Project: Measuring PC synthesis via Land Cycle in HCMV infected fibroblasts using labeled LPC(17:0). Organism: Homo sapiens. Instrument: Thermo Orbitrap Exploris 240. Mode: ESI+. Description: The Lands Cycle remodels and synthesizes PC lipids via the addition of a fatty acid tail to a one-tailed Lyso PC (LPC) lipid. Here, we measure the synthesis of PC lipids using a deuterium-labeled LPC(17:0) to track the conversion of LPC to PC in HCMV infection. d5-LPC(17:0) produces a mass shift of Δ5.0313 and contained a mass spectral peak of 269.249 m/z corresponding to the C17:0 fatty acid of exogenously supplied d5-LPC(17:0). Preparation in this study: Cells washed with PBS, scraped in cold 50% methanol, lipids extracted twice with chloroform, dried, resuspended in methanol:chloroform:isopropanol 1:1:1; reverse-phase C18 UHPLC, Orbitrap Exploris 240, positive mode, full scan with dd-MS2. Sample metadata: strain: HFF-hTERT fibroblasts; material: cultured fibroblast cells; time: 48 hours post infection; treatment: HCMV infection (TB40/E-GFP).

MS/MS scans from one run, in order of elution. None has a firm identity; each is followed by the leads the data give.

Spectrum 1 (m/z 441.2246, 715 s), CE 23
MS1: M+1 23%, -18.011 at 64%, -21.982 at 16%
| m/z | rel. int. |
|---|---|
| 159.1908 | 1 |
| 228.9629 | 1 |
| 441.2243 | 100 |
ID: Tentative composition C24H34NaO6+. Another ion of the same compound would help confirm this.

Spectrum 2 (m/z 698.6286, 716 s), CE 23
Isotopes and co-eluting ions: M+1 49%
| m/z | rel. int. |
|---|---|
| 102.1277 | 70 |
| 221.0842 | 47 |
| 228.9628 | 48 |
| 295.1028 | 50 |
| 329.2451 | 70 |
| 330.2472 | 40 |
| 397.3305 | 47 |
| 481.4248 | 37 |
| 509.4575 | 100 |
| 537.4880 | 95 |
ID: The ion is C42H84NO6+.

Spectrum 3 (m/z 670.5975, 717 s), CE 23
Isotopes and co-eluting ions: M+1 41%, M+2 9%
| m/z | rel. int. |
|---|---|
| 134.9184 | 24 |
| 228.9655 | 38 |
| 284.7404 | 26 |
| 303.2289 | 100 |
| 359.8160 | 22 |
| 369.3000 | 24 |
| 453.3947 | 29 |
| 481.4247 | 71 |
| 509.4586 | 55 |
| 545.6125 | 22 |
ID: The ion is C40H80NO6+.

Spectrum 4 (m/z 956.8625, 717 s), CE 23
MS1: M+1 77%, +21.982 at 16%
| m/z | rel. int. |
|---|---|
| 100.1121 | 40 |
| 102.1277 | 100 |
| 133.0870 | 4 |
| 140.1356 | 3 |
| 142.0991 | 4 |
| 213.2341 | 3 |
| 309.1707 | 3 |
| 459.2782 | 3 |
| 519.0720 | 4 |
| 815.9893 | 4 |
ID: Tentative composition C61H114NO6+. Likely class: Glycerolipids. Confidence 0.79.

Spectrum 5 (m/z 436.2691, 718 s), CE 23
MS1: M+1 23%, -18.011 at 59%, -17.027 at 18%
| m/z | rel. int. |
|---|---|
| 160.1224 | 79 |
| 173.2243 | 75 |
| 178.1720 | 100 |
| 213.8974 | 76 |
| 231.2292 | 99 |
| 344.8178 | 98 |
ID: Tentative composition C24H38NO6+. This scan alone may not settle the call. Some main peaks are unassigned, so the spectrum may be mixed.

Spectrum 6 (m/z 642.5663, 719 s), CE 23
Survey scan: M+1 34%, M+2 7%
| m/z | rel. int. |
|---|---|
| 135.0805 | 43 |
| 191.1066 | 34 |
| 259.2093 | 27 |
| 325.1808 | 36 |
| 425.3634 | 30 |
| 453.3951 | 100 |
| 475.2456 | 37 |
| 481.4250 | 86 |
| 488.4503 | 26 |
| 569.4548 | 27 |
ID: C38H76NO6+; most likely C38H72O6 as [M+NH4]+. No structure assigned. Likely class: Glycerolipids. Confidence 0.85.
Annotated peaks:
- 135.0805 C9H11O+
- 191.1066 C12H15O2+
- 425.3634 C26H49O4+
- 453.3951 C28H53O4+
- 481.4250 C30H57O4+

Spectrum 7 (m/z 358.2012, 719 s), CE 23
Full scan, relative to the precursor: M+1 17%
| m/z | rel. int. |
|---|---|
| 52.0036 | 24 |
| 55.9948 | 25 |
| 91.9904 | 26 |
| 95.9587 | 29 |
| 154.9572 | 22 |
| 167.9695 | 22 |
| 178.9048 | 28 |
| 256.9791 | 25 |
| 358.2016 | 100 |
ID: Tentative composition C21H28NO4+. This scan alone may not settle the call.

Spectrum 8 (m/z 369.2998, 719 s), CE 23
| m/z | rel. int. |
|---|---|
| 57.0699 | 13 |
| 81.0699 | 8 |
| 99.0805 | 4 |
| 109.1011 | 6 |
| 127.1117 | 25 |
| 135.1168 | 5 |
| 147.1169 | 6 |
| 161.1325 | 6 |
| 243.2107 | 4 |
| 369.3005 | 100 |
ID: Tentative composition C22H41O4+. The spectrum may be mixed.
Annotated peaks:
- 57.0699 C4H9+
- 81.0699 C6H9+
- 99.0805 C6H11O+
- 109.1011 C8H13+
- 127.1117 C8H15O+
- 135.1168 C10H15+
- 147.1169 C11H15+
- 161.1325 C12H17+
- 369.3005 C22H41O4+ precursor

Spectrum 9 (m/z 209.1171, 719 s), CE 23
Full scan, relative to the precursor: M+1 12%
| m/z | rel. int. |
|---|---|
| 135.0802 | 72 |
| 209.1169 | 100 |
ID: C12H17O3+; most likely C12H16O3 as [M+H]+. No structure assigned. Confidence 0.84.
Annotated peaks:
- 135.0802 C9H11O+ (loss of C3H6O2)
- 209.1169 C12H17O3+ precursor

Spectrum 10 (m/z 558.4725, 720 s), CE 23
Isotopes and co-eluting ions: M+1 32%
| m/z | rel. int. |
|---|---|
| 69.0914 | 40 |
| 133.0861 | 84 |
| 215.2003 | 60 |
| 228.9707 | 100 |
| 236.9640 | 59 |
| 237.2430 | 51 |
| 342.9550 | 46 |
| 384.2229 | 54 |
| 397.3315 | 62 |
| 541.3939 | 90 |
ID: Tentative composition C32H64NO6+. This scan alone may not settle the call. Some main peaks are unassigned, so the spectrum may be mixed.

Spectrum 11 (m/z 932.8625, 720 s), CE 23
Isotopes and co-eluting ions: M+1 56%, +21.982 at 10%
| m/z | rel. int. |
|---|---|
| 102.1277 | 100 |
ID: Tentative composition C59H114NO6+. Confidence 0.82.

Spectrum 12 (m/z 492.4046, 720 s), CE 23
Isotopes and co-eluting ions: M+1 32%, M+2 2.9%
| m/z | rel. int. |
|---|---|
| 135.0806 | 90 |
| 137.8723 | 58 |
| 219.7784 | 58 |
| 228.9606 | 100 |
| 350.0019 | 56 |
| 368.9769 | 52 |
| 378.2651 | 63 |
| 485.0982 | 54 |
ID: Tentative composition C30H54NO4+. Some main peaks are unassigned, so the spectrum may be mixed.

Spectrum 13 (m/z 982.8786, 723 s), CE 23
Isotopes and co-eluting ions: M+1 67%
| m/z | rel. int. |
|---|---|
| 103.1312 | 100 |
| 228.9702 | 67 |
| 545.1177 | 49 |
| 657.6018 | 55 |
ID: The ion is C63H116NO6+. Some main peaks are unassigned, so the spectrum may be mixed.

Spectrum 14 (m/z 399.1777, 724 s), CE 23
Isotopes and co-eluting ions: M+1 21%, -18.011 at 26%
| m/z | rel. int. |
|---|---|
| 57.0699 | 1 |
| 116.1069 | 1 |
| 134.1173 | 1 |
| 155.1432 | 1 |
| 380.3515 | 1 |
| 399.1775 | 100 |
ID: Tentative composition C21H28NaO6+. Another ion of the same compound would help confirm this.

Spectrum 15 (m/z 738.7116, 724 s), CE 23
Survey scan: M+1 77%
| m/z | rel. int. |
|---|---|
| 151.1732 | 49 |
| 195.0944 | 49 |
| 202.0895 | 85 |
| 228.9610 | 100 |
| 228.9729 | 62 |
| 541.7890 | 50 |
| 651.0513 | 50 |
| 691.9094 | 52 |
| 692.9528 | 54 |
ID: Tentative composition C50H92NO2+. This scan alone may not settle the call. Some main peaks are unassigned, so the spectrum may be mixed.
